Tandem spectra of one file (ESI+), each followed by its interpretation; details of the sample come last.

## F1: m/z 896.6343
91.928;7.5
91.934;4.3
95.086;4.1 "C7H11+"
184.074;4.8
199.170;100.0 "C12H23O2+"
200.173;4.1
227.201;88.9 "C14H27O2+"
228.204;4.0
896.639;20.7 "C44H91NNaO15+ precursor"
Identity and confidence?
Best ion formula, uncertain: C44H91NNaO15+. This ion alone may not settle the call. Retention time: 350 s.

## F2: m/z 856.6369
91.933;12.7
184.075;4.3
199.170;83.6 "C12H23O2+"
200.173;7.9
227.201;100.0 "C14H27O2+"
227.223;4.1
228.204;8.0
856.638;17.2 "C44H90NO14+ precursor"
Best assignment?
Likely CCCCCCCCCCCC(=O)OCCOCCOCCOCCOCCOCCOCCOCCOCCOCCOCCOC(=O)CCCCCCCCC or a close isomer (C44H86O14, [M+NH4]+). Retention time: 362 s.
Possible structures for C44H86O14 [M+NH4]+ (probability): CCCCCCCCCCCC(=O)OCCOCCOCCOCCOCCOCCOCCOCCOCCOCCOCCOC(=O)CCCCCCCCC, p=0.76; something else, p=0.24

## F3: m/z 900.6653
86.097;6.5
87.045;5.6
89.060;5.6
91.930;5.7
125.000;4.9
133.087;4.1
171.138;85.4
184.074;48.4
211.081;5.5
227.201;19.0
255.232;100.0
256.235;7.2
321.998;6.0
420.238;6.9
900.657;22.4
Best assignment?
Small ions: 89.060 C4H9O2+, 87.045 C4H7O2+, 86.097 C5H12N+. No confident formula. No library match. Retention time: 364 s.

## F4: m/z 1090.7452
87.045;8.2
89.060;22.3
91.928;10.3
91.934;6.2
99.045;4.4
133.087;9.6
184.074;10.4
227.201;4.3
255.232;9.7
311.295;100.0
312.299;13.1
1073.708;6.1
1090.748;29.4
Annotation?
Small ions: 89.060 C4H9O2+, 87.045 C4H7O2+. Commonly read as 89.060 (polyethylene glycol unit), though other structures fit. No confident formula. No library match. Retention time: 331 s.

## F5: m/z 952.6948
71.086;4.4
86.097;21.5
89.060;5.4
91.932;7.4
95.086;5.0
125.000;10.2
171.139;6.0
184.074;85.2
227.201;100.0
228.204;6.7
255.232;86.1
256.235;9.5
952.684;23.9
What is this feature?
Small ions: 89.060 C4H9O2+, 86.097 C5H12N+. No confident formula. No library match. Retention time: 523 s.

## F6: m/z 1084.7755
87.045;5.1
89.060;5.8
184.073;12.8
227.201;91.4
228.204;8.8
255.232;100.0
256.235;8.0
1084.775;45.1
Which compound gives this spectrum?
Small ions: 89.060 C4H9O2+, 87.045 C4H7O2+. No confident formula. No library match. Retention time: 479 s.

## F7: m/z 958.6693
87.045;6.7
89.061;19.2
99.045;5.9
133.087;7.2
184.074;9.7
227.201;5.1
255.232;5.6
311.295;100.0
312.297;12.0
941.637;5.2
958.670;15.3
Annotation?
Small ions: 89.061 C4H9O2+, 87.045 C4H7O2+. Commonly read as 89.061 (polyethylene glycol unit), though other structures fit. No confident formula. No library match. Retention time: 344 s.

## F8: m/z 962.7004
86.097;5.4
87.045;4.2 "C4H7O2+"
89.060;23.9 "C4H9O2+"
91.930;6.8
133.087;10.2 "C6H13O3+"
184.074;18.3 "C9H12O4+•"
311.295;100.0 "C20H39O2+"
312.299;15.3
962.698;19.2 "C48H100NO17+ precursor"
Annotation?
C48H100NO17+; most likely C48H96O17 as [M+NH4]+. No structure assigned. Retention time: 345 s.
Possible structures for C48H96O17 [M+NH4]+ (probability): CCCCCCCCCCCCCCCCCC(=O)OCCOCCOCCOCCOCCOCCOCCOCCOCCOCCOCCOCCOCCOCCOCCO (in silico), p=0.20; something else, p=0.80

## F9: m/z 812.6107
59.061;4.7
88.113;9.6
91.931;10.7
184.074;14.9 "C9H12O4+•"
199.170;87.0 "C12H23O2+"
200.174;6.0
227.201;100.0 "C14H27O2+"
228.204;5.3
812.604;16.5
Annotation?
Likely CCCCCCCCCCCC(=O)OCCOCCOCCOCCOCCOCCOCCOCCOCCOCCOC(=O)CCCCCCCCC or a close isomer (C42H82O13, [M+NH4]+). Class: Glycerolipids. Retention time: 373 s.
Possible structures for C42H82O13 [M+NH4]+ (probability): CCCCCCCCCCCC(=O)OCCOCCOCCOCCOCCOCCOCCOCCOCCOCCOC(=O)CCCCCCCCC, p=0.74; something else, p=0.26

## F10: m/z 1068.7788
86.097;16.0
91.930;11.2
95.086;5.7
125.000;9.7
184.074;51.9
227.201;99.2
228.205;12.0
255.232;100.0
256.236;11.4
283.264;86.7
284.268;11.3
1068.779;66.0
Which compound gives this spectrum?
Small ions: 95.086 C7H11+, 86.097 C5H12N+. No confident formula. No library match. Retention time: 600 s.

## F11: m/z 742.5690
57.071;4.0 "C4H9+"
59.061;7.7
89.060;18.7 "C4H9O2+"
133.086;8.1 "C6H13O3+"
203.108;7.6 "C13H15O2+"
259.169;39.1 "C17H23O2+"
260.172;4.4
311.295;100.0 "C20H39O2+"
312.299;16.8
742.560;9.1
What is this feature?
Tentatively CCCCCCCCCCCCCCCCCC(=O)OCCOCCOCCOCCOCCOCCOCCOCCOCCOCCO or a related isomer (C38H76O12, [M+NH4]+). Class: Fatty Acyls. Retention time: 371 s.
Possible structures for C38H76O12 [M+NH4]+ (probability): CCCCCCCCCCCCCCCCCC(=O)OCCOCCOCCOCCOCCOCCOCCOCCOCCOCCO, p=0.60; something else, p=0.40

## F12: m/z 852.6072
89.060;4.1 "C4H9O2+"
91.929;12.6
95.086;4.9 "C7H11+"
184.074;20.6
199.170;100.0 "C12H23O2+"
227.201;93.9 "C14H27O2+"
228.205;11.9
852.604;11.3 "C42H87NNaO14+ precursor"
What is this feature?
Best ion formula, uncertain: C42H87NNaO14+. This ion alone may not settle the call. Retention time: 360 s.

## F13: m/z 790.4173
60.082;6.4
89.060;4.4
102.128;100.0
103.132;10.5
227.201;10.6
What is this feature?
Small ions: 102.128 C6H16N+, 60.082 C3H10N+. No confident formula. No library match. Retention time: 313 s.

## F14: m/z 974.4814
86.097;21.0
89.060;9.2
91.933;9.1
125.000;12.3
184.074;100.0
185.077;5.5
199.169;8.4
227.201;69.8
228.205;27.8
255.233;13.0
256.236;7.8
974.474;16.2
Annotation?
Small ions: 89.060 C4H9O2+, 86.097 C5H12N+. No confident formula. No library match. Retention time: 423 s.

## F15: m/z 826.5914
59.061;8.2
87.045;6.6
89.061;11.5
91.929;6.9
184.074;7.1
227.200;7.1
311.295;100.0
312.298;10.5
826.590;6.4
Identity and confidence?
Small ions: 89.061 C4H9O2+, 87.045 C4H7O2+, 59.061 C2H7N2+. No confident formula. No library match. Retention time: 357 s.

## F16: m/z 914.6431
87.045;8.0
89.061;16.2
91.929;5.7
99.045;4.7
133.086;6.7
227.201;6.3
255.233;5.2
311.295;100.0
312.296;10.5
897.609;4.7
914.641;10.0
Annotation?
Small ions: 89.061 C4H9O2+, 87.045 C4H7O2+. Commonly read as 89.061 (polyethylene glycol unit), though other structures fit. No confident formula. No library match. Retention time: 346 s.

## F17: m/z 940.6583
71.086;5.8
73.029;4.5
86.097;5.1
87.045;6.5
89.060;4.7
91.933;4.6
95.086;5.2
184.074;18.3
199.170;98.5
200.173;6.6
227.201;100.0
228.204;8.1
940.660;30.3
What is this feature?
Small ions: 95.086 C7H11+, 87.045 C4H7O2+, 86.097 C5H12N+, 71.086 C5H11+. No confident formula. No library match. Retention time: 342 s.

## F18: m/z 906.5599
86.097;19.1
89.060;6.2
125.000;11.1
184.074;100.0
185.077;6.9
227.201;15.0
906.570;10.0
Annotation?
Small ions: 89.060 C4H9O2+, 86.097 C5H12N+. No confident formula. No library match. Retention time: 464 s.

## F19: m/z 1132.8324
184.074;16.7 "C9H12O4+•"
227.201;100.0 "C14H27O2+"
228.205;13.4
255.232;93.6 "C16H31O2+"
256.235;8.5
1132.830;54.4 "C58H118NO19+ precursor"
Which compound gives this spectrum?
Best ion formula, uncertain: C58H118NO19+. Retention time: 470 s.
Possible structures for C58H114O19 [M+NH4]+ (probability): CCCCCCCCCCCCCC(=O)OCCOCCOCCOCCOCCOCCOCCOCCOCCOCCOCCOCCOCCOCCOCCOCCOC(=O)CCCCCCCCCCC (in silico), p=0.16; something else, p=0.84

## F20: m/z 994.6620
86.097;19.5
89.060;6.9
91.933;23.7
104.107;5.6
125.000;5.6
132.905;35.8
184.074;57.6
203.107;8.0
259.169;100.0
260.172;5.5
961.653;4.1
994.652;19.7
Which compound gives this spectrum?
Small ions: 104.107 C5H14NO+, 89.060 C4H9O2+, 86.097 C5H12N+. No confident formula. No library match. Retention time: 341 s.

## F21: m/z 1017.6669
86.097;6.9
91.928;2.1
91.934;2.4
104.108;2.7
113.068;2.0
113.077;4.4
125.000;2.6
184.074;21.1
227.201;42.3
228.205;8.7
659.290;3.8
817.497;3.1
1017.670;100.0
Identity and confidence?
Small ions: 104.108 C5H14NO+, 86.097 C5H12N+. No confident formula. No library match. Retention time: 404 s.

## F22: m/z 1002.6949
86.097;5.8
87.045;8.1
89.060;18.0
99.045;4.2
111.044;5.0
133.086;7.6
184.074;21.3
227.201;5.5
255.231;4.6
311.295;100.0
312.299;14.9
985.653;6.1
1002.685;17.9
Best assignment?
Small ions: 89.060 C4H9O2+, 87.045 C4H7O2+, 86.097 C5H12N+. Commonly read as 89.060 (polyethylene glycol unit), though other structures fit. No confident formula. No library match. Retention time: 339 s.

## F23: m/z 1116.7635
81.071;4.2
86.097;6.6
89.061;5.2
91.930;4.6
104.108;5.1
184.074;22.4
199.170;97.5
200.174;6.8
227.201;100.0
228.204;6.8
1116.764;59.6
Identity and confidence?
Small ions: 104.108 C5H14NO+, 89.061 C4H9O2+, 86.097 C5H12N+. No confident formula. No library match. Retention time: 315 s.

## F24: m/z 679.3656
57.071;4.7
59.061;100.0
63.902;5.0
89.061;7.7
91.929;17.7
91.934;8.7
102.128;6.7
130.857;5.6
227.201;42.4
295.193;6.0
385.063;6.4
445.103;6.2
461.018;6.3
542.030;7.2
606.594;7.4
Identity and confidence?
Small ions: 102.128 C6H16N+, 89.061 C4H9O2+, 59.061 C2H7N2+. No confident formula. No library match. Retention time: 574 s.

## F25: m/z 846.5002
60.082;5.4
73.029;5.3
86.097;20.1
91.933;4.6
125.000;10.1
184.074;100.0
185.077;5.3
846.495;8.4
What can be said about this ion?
Small ions: 86.097 C5H12N+, 73.029 C3H5O2+, 60.082 C3H10N+. No confident formula. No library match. Retention time: 556 s.

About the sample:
Source: Homo sapiens
Mass spectrometer: Q-Exactive
Preparation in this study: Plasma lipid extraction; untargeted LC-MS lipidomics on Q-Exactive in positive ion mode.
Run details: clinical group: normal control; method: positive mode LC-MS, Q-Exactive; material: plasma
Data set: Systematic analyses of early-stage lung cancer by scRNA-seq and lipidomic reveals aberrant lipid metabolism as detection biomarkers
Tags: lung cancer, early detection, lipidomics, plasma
